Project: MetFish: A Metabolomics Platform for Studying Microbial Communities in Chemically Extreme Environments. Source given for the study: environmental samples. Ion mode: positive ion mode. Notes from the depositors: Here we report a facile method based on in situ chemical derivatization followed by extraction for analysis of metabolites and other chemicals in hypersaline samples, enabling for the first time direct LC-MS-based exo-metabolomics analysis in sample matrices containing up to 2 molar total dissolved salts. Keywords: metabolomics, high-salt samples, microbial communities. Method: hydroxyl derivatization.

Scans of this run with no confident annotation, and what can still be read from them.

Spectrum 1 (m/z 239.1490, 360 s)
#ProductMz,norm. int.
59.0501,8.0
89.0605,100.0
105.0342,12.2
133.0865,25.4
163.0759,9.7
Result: [M+H]+ of C10H22O6; best candidate, uncertain: pentaethylene glycol, OCCOCCOCCOCCOCCO. Class: Organooxygen compounds.
Candidates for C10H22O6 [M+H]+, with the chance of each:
pentaethylene glycol, OCCOCCOCCOCCOCCO (0.65)
not listed (0.35)
Assigned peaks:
59.0501 = C3H7O+
89.0605 = C4H9O2+
105.0342 = C7H5O+
133.0865 = C6H13O3+

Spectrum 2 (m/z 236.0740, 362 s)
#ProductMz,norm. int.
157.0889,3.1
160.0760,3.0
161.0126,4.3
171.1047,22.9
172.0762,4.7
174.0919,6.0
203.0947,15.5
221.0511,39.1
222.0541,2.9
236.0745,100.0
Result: [M+H]+ of C12H13NO2S; best candidate, uncertain: 5-(dimethylamino)naphthalene-1-sulfinic acid, CN(C)c1cccc2c(S(=O)O)cccc12. Class: Naphthalenes.
Candidates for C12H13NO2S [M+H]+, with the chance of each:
5-(dimethylamino)naphthalene-1-sulfinic acid, CN(C)c1cccc2c(S(=O)O)cccc12 (0.54)
not listed (0.46)
Assigned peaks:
160.0760 = C10H10NO+ loss of C2H4OS
172.0762 = C11H10NO+ loss of CH4OS
174.0919 = C11H12NO+ loss of CH2OS
236.0745 = precursor

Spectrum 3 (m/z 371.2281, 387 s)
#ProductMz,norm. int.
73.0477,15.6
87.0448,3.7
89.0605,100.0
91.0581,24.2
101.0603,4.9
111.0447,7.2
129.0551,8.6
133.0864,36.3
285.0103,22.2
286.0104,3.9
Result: [M+H]+ of C16H34O9, probably Octaethylene glycol, OCCOCCOCCOCCOCCOCCOCCOCCO. Class: Organooxygen compounds.
Candidates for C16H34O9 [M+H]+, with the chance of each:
Octaethylene glycol, OCCOCCOCCOCCOCCOCCOCCOCCO (0.87)
not listed (0.13)
Assigned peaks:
89.0605 = C4H9O2+ (*CCOCCO)
101.0603 = C5H9O2+
111.0447 = C6H7O2+
129.0551 = C6H9O3+
133.0864 = C6H13O3+ (*CCOCCOCCO)

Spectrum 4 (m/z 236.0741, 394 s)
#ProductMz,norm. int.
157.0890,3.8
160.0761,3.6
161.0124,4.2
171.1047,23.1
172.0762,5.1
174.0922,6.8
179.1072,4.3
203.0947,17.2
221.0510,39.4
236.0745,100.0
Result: [M+H]+ of C12H13NO2S; best candidate, uncertain: 5-(dimethylamino)naphthalene-1-sulfinic acid, CN(C)c1cccc2c(S(=O)O)cccc12. Class: Naphthalenes.
Candidates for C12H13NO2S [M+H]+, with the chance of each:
5-(dimethylamino)naphthalene-1-sulfinic acid, CN(C)c1cccc2c(S(=O)O)cccc12 (0.53)
not listed (0.47)
Assigned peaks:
160.0761 = C10H10NO+ loss of C2H4OS
172.0762 = C11H10NO+ loss of CH4OS
174.0922 = C11H12NO+ loss of CH2OS
236.0745 = precursor

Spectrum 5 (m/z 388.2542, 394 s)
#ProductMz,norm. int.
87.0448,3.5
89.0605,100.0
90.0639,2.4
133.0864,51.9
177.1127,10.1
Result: [M+NH4]+ of C16H34O9, probably Octaethylene glycol, OCCOCCOCCOCCOCCOCCOCCOCCO. Class: Organooxygen compounds.
Candidates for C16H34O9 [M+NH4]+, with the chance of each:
Octaethylene glycol, OCCOCCOCCOCCOCCOCCOCCOCCO (0.87)
not listed (0.13)
Assigned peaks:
89.0605 = C4H9O2+ (*CCOCCO)
133.0864 = C6H13O3+ (*CCOCCOCCO)
177.1127 = C8H17O4+ (*CCOCCOCCOCCO)

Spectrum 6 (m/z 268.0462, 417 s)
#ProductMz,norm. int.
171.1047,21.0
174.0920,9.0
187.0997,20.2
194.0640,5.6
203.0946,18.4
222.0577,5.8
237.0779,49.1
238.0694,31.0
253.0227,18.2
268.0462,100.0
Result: Probably not a sample metabolite as such: calcium adduct ion, CaC14H14NS+.

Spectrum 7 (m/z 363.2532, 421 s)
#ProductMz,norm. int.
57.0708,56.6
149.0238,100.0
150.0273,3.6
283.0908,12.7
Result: [M+H]+ of C22H34O4; a weak lead is Diheptyl phthalate, CCCCCCCOC(=O)c1ccccc1C(=O)OCCCCCCC or something close to it. Class: Benzene and substituted derivatives.
Candidates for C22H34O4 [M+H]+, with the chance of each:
Diisoheptyl phthalate, CC(C)CCCCOC(=O)c1ccccc1C(=O)OCCCCC(C)C (0.30)
Diheptyl phthalate, CCCCCCCOC(=O)c1ccccc1C(=O)OCCCCCCC (0.13)
bis(4,4-dimethylpentyl) benzene-1,2-dicarboxylate, CC(C)(C)CCCOC(=O)c1ccccc1C(=O)OCCCC(C)(C)C (0.08)
bis(2-ethylpentyl) benzene-1,2-dicarboxylate, CCCC(CC)COC(=O)c1ccccc1C(=O)OCC(CC)CCC (0.05)
bis(4-methylhexyl) benzene-1,2-dicarboxylate, CCC(C)CCCOC(=O)c1ccccc1C(=O)OCCCC(C)CC (0.05)
not listed (0.39)
Assigned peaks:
57.0708 = C4H9+
149.0238 = C8H5O3+

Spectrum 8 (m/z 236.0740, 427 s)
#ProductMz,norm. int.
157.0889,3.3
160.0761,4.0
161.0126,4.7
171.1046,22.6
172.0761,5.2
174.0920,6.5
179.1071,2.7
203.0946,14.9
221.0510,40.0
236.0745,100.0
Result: [M+H]+ of C12H13NO2S; best candidate, uncertain: 5-(dimethylamino)naphthalene-1-sulfinic acid, CN(C)c1cccc2c(S(=O)O)cccc12.
Candidates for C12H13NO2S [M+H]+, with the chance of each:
5-(dimethylamino)naphthalene-1-sulfinic acid, CN(C)c1cccc2c(S(=O)O)cccc12 (0.54)
not listed (0.46)
Assigned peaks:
160.0761 = C10H10NO+ loss of C2H4OS
172.0761 = C11H10NO+ loss of CH4OS
174.0920 = C11H12NO+ loss of CH2OS
236.0745 = precursor

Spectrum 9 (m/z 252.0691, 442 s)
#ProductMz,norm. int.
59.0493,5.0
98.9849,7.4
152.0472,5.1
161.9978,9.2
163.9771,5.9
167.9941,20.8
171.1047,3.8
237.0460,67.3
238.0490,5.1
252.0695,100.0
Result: Ion C12H14NO3S+, likely [M+H]+ of C12H13NO3S; structure open. Class: Naphthalenes. A better scan would help confirm this.
Candidates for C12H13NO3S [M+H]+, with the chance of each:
Dansyl acid, CN(C)c1cccc2c(S(=O)(=O)O)cccc12 (0.41)
5-(dimethylamino)-2-naphthalenesulfonic acid, CN(C)c1cccc2cc(S(=O)(=O)O)ccc12 (0.03)
not listed (0.56)
Assigned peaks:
59.0493 = C3H7O+
252.0695 = precursor

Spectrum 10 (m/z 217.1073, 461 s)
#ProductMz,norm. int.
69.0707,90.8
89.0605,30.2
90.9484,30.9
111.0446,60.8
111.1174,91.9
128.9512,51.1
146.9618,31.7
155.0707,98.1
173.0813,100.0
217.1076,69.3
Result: [M+H]+ of C10H16O5; best candidate, uncertain: Lactone G (AA-DEG), O=C1CCCCC(=O)OCCOCCO1.
Candidates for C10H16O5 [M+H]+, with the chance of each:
Lactone G (AA-DEG), O=C1CCCCC(=O)OCCOCCO1 (0.56)
not listed (0.44)
Assigned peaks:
69.0707 = C5H9+
89.0605 = C4H9O2+
111.0446 = C6H7O2+
111.1174 = C8H15+
155.0707 = C8H11O3+ loss of C2H6O2
173.0813 = C8H13O4+ loss of C2H4O
217.1076 = precursor

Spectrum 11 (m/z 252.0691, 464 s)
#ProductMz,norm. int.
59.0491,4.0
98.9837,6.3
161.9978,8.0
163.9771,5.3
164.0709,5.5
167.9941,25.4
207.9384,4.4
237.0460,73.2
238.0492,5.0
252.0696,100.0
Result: Ion C12H14NO3S+, likely [M+H]+ of C12H13NO3S; structure open. Class: Naphthalenes. A better scan would help confirm this.
Candidates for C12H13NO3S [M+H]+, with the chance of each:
Dansyl acid, CN(C)c1cccc2c(S(=O)(=O)O)cccc12 (0.41)
5-(dimethylamino)-2-naphthalenesulfonic acid, CN(C)c1cccc2cc(S(=O)(=O)O)ccc12 (0.03)
not listed (0.56)
Assigned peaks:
59.0491 = C3H7O+
164.0709 = C9H10NO2+ loss of C3H4OS
252.0696 = precursor

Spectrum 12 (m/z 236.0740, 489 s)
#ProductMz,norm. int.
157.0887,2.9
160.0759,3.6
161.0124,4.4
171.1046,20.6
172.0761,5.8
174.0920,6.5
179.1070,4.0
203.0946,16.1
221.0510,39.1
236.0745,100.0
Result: [M+H]+ of C12H13NO2S; best candidate, uncertain: 5-(dimethylamino)naphthalene-1-sulfinic acid, CN(C)c1cccc2c(S(=O)O)cccc12. Class: Naphthalenes.
Candidates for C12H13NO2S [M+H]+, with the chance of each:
5-(dimethylamino)naphthalene-1-sulfinic acid, CN(C)c1cccc2c(S(=O)O)cccc12 (0.53)
not listed (0.47)
Assigned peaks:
160.0759 = C10H10NO+ loss of C2H4OS
172.0761 = C11H10NO+ loss of CH4OS
174.0920 = C11H12NO+ loss of CH2OS
236.0745 = precursor

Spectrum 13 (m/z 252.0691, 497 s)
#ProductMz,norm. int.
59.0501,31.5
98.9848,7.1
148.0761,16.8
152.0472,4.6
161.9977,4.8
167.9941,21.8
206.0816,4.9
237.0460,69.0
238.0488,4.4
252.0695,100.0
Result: Ion C12H14NO3S+, likely [M+H]+ of C12H13NO3S; structure open. Class: Naphthalenes. A better scan would help confirm this.
Candidates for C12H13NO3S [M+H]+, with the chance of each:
Dansyl acid, CN(C)c1cccc2c(S(=O)(=O)O)cccc12 (0.41)
5-(dimethylamino)-2-naphthalenesulfonic acid, CN(C)c1cccc2cc(S(=O)(=O)O)ccc12 (0.03)
not listed (0.56)
Assigned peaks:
59.0501 = C3H7O+
148.0761 = C9H10NO+
206.0816 = C11H12NO3+ loss of CH2S
252.0695 = precursor

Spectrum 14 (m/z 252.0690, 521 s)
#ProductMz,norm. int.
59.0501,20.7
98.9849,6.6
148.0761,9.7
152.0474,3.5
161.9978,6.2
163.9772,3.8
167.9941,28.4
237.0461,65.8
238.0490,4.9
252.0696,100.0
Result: Ion C12H14NO3S+, likely [M+H]+ of C12H13NO3S; structure open. Class: Naphthalenes. A better scan would help confirm this.
Candidates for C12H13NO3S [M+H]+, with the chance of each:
Dansyl acid, CN(C)c1cccc2c(S(=O)(=O)O)cccc12 (0.41)
5-(dimethylamino)-2-naphthalenesulfonic acid, CN(C)c1cccc2cc(S(=O)(=O)O)ccc12 (0.03)
not listed (0.56)
Assigned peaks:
59.0501 = C3H7O+
148.0761 = C9H10NO+
252.0696 = precursor

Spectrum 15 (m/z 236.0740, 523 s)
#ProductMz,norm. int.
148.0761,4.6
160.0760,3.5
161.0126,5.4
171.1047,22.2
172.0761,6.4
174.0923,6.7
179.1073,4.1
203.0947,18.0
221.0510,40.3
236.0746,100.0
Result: [M+H]+ of C12H13NO2S; best candidate, uncertain: 5-(dimethylamino)naphthalene-1-sulfinic acid, CN(C)c1cccc2c(S(=O)O)cccc12.
Candidates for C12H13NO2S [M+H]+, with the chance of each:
5-(dimethylamino)naphthalene-1-sulfinic acid, CN(C)c1cccc2c(S(=O)O)cccc12 (0.53)
not listed (0.47)
Assigned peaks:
148.0761 = C9H10NO+ loss of C3H4OS
160.0760 = C10H10NO+ loss of C2H4OS
172.0761 = C11H10NO+ loss of CH4OS
174.0923 = C11H12NO+ loss of CH2OS
236.0746 = precursor

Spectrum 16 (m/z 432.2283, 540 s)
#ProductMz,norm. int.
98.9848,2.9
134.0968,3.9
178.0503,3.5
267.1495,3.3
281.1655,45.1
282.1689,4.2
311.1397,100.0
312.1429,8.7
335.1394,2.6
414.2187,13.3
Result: Ion formula probably C26H30N3O3+.
Assigned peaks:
281.1655 = C18H21N2O+
311.1397 = C18H19N2O3+
414.2187 = C26H28N3O2+ loss of H2O

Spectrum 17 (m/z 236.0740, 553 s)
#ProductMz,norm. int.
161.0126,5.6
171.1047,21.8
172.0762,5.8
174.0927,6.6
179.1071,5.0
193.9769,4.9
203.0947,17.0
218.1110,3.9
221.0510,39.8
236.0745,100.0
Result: [M+H]+ of C12H13NO2S; best candidate, uncertain: 5-(dimethylamino)naphthalene-1-sulfinic acid, CN(C)c1cccc2c(S(=O)O)cccc12. Class: Naphthalenes.
Candidates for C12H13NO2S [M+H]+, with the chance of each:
5-(dimethylamino)naphthalene-1-sulfinic acid, CN(C)c1cccc2c(S(=O)O)cccc12 (0.51)
not listed (0.49)
Assigned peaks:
172.0762 = C11H10NO+ loss of CH4OS
174.0927 = C11H12NO+ loss of CH2OS
236.0745 = precursor

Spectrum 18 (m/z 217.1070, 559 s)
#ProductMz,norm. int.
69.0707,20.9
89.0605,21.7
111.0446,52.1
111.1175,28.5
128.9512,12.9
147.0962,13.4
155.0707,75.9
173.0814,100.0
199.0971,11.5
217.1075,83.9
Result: [M+H]+ of C10H16O5; best candidate, uncertain: Lactone G (AA-DEG), O=C1CCCCC(=O)OCCOCCO1.
Candidates, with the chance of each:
Lactone G (AA-DEG), O=C1CCCCC(=O)OCCOCCO1 as [M+H]+ (0.51)
bis(2-hydroxyethyl) hexanedioate, O=C(CCCCC(=O)OCCO)OCCO as [M+H-H2O]+ (0.07)
6-[2-(2-hydroxyethoxy)ethoxy]-6-oxohexanoic acid, O=C(O)CCCCC(=O)OCCOCCO as [M+H-H2O]+ (0.06)
not listed (0.36)
Assigned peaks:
69.0707 = C5H9+
89.0605 = C4H9O2+
111.0446 = C6H7O2+
111.1175 = C8H15+
155.0707 = C8H11O3+ loss of C2H6O2
173.0814 = C8H13O4+ loss of C2H4O
199.0971 = C10H15O4+ loss of H2O
217.1075 = precursor

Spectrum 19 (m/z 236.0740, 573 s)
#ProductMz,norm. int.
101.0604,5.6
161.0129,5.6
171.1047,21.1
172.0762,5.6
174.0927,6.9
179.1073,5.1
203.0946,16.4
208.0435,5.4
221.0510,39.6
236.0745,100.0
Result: [M+H]+ of C12H13NO2S; best candidate, uncertain: 5-(dimethylamino)naphthalene-1-sulfinic acid, CN(C)c1cccc2c(S(=O)O)cccc12.
Candidates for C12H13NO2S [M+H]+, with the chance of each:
5-(dimethylamino)naphthalene-1-sulfinic acid, CN(C)c1cccc2c(S(=O)O)cccc12 (0.62)
not listed (0.38)
Assigned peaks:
101.0604 = C5H9O2+
172.0762 = C11H10NO+ loss of CH4OS
174.0927 = C11H12NO+ loss of CH2OS
208.0435 = C10H10NO2S+ loss of C2H4
236.0745 = precursor

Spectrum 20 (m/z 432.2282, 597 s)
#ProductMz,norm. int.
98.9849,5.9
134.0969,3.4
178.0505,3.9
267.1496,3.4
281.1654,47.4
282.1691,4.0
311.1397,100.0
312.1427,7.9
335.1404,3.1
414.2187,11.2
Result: Ion formula probably C26H30N3O3+.
Assigned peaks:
281.1654 = C18H21N2O+
311.1397 = C18H19N2O3+
414.2187 = C26H28N3O2+ loss of H2O

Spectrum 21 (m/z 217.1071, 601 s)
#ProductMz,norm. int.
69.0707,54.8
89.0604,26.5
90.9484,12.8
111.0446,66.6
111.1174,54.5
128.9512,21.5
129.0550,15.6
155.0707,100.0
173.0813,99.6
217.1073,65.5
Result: [M+H]+ of C10H16O5; best candidate, uncertain: Lactone G (AA-DEG), O=C1CCCCC(=O)OCCOCCO1.
Candidates, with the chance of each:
Lactone G (AA-DEG), O=C1CCCCC(=O)OCCOCCO1 as [M+H]+ (0.50)
bis(2-hydroxyethyl) hexanedioate, O=C(CCCCC(=O)OCCO)OCCO as [M+H-H2O]+ (0.07)
6-[2-(2-hydroxyethoxy)ethoxy]-6-oxohexanoic acid, O=C(O)CCCCC(=O)OCCOCCO as [M+H-H2O]+ (0.06)
not listed (0.37)
Assigned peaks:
69.0707 = C5H9+
89.0604 = C4H9O2+
111.0446 = C6H7O2+
111.1174 = C8H15+
129.0550 = C6H9O3+ loss of C4H8O2
155.0707 = C8H11O3+ loss of C2H6O2
173.0813 = C8H13O4+ loss of C2H4O
217.1073 = precursor

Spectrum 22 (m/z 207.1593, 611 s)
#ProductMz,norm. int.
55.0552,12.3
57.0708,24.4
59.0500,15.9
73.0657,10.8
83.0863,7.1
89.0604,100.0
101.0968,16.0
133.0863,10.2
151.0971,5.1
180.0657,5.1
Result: [M+H]+ of C10H22O4; a weak lead is Triethylene glycol monobutyl ether, CCCCOCCOCCOCCO or something close to it.
Candidates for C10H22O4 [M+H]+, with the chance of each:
Triethylene glycol monobutyl ether, CCCCOCCOCCOCCO (0.43)
not listed (0.57)
Assigned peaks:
55.0552 = C4H7+
57.0708 = C4H9+
59.0500 = C3H7O+
73.0657 = C4H9O+
83.0863 = C6H11+
89.0604 = C4H9O2+
101.0968 = C6H13O+
133.0863 = C6H13O3+ loss of C4H10O
151.0971 = C6H15O4+ loss of C4H8

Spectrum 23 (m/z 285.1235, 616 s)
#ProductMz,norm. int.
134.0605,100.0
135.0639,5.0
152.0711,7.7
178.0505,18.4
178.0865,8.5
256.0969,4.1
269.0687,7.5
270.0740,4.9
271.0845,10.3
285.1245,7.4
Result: Ion C16H17N2O3+, likely [M+H]+ of C16H16N2O3; structure open.
Candidates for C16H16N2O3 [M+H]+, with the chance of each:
[2-(methylamino)benzoyl] 2-(methylamino)benzoate, CNc1ccccc1C(=O)OC(=O)c1ccccc1NC (0.16)
not listed (0.84)
Assigned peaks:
134.0605 = C8H8NO+
152.0711 = C8H10NO2+
178.0505 = C9H8NO3+
178.0865 = C10H12NO2+
256.0969 = C15H14NO3+ loss of CH3N
285.1245 = precursor

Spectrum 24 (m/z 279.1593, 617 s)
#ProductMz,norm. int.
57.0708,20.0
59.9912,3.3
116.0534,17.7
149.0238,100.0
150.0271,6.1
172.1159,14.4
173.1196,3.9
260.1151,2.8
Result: Ion C16H23O4+, likely [M+H]+ of C16H22O4; structure open.
Candidates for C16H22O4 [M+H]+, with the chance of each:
Dibutyl phthalate, CCCCOC(=O)c1ccccc1C(=O)OCCCC (0.44)
Diisobutyl phthalate, CC(C)COC(=O)c1ccccc1C(=O)OCC(C)C (0.09)
Octyl hydrogen phthalate, CCCCCCCCOC(=O)c1ccccc1C(=O)O (0.03)
not listed (0.44)
Assigned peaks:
57.0708 = C4H9+
149.0238 = C8H5O3+

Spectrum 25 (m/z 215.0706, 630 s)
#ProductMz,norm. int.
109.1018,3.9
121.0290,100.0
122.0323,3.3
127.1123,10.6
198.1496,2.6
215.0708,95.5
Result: [M+H]+ of C13H10O3; a weak lead is 4,4'-Dihydroxybenzophenone, O=C(c1ccc(O)cc1)c1ccc(O)cc1 or something close to it.
Candidates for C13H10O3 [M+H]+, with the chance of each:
4,4'-Dihydroxybenzophenone, O=C(c1ccc(O)cc1)c1ccc(O)cc1 (0.19)
Phenyl salicylate, O=C(Oc1ccccc1)c1ccccc1O (0.16)
2,4'-Dihydroxybenzophenone, O=C(c1ccc(O)cc1)c1ccccc1O (0.08)
2,2'-Dihydroxybenzophenone, O=C(c1ccccc1O)c1ccccc1O (0.03)
not listed (0.54)
Assigned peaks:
121.0290 = C7H5O2+ loss of C6H6O
215.0708 = precursor

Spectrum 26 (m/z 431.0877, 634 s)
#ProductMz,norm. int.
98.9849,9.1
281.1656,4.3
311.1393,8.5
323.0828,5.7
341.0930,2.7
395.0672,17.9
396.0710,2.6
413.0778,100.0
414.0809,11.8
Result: Tentative formulas, best first: C21H16N2NaO7+, score 0.15. Mass differences fit H2O to 413.0778, 2 H2O to 395.0672.

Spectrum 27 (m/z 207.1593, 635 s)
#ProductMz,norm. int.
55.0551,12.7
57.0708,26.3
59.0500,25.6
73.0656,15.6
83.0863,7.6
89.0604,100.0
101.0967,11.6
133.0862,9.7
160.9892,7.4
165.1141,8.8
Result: [M+H]+ of C10H22O4; a weak lead is Triethylene glycol monobutyl ether, CCCCOCCOCCOCCO or something close to it.
Candidates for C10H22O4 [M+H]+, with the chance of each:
Triethylene glycol monobutyl ether, CCCCOCCOCCOCCO (0.42)
not listed (0.58)
Assigned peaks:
55.0551 = C4H7+
57.0708 = C4H9+
59.0500 = C3H7O+
73.0656 = C4H9O+
83.0863 = C6H11+
89.0604 = C4H9O2+
101.0967 = C6H13O+
133.0862 = C6H13O3+ loss of C4H10O
165.1141 = C7H17O4+ loss of C3H6

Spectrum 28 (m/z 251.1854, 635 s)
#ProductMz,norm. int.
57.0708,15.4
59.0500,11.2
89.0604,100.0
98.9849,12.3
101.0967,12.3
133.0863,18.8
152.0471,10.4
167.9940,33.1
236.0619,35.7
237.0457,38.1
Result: [M+H]+ of C12H26O5; best candidate, uncertain: Tetraethyleneglycol monobutyl ether, CCCCOCCOCCOCCOCCO. Class: Organooxygen compounds.
Candidates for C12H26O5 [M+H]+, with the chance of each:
Tetraethyleneglycol monobutyl ether, CCCCOCCOCCOCCOCCO (0.65)
not listed (0.35)
Assigned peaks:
57.0708 = C4H9+
59.0500 = C3H7O+
89.0604 = C4H9O2+
101.0967 = C6H13O+
133.0863 = C6H13O3+

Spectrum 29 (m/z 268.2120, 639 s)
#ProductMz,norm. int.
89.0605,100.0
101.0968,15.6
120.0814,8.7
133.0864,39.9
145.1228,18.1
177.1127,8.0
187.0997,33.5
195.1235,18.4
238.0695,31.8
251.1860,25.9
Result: [M+NH4]+ of C12H26O5, probably Tetraethyleneglycol monobutyl ether, CCCCOCCOCCOCCOCCO. Class: Organooxygen compounds.
Candidates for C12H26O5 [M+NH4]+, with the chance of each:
Tetraethyleneglycol monobutyl ether, CCCCOCCOCCOCCOCCO (0.87)
not listed (0.13)
Assigned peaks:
89.0605 = C4H9O2+ (*CCOCCO)
101.0968 = C6H13O+ (*CCOCCCC)
133.0864 = C6H13O3+ (*CCOCCOCCO)
145.1228 = C8H17O2+ (*CCOCCOCCCC)
195.1235 = C8H19O5+ (*OCCOCCOCCOCCO)
251.1860 = C12H27O5+ loss of NH3

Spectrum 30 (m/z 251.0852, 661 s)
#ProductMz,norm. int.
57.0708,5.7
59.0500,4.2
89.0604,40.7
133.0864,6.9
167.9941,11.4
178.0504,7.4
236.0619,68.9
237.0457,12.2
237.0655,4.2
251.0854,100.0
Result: [M+H]+ of C12H14N2O2S, probably Dansylamide, CN(C)c1cccc2c(S(N)(=O)=O)cccc12. Class: Naphthalenes.
Candidates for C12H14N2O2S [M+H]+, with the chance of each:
Dansylamide, CN(C)c1cccc2c(S(N)(=O)=O)cccc12 (0.86)
not listed (0.14)
Assigned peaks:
57.0708 = C4H9+
59.0500 = C3H7O+
251.0854 = precursor

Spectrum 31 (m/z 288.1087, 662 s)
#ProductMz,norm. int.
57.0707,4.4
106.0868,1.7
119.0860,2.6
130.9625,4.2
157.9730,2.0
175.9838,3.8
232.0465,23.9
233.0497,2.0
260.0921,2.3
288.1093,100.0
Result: Tentative formulas, best first: C13H22NO2S2+, score 0.39; C12H18NO7+, score 0.17. Mass differences fit C4H8 to 232.0465. Fragments with one fitting formula: 106.0868 C4H12NO2+, 57.0707 C4H9+.

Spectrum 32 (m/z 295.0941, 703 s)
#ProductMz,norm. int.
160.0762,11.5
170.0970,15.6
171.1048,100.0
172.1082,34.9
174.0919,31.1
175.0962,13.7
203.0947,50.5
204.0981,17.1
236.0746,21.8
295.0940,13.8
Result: Ion C13H16N3O3S+, likely [M+H]+ of C13H15N3O3S; structure open. What was isolated is the M+1 isotope of that ion.

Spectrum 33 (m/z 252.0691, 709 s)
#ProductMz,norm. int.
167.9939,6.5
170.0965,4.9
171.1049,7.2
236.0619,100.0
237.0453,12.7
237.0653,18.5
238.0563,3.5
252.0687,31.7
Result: Ion formula C12H14NO3S+; adduct and structure open. A better scan would help confirm this.

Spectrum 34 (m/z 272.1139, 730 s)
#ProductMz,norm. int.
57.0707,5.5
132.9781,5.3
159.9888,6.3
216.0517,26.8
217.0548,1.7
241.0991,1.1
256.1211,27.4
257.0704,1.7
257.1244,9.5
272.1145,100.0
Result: Mass differences fit C4H8 to 216.0517. Fragments with one fitting formula: 57.0707 C4H9+.
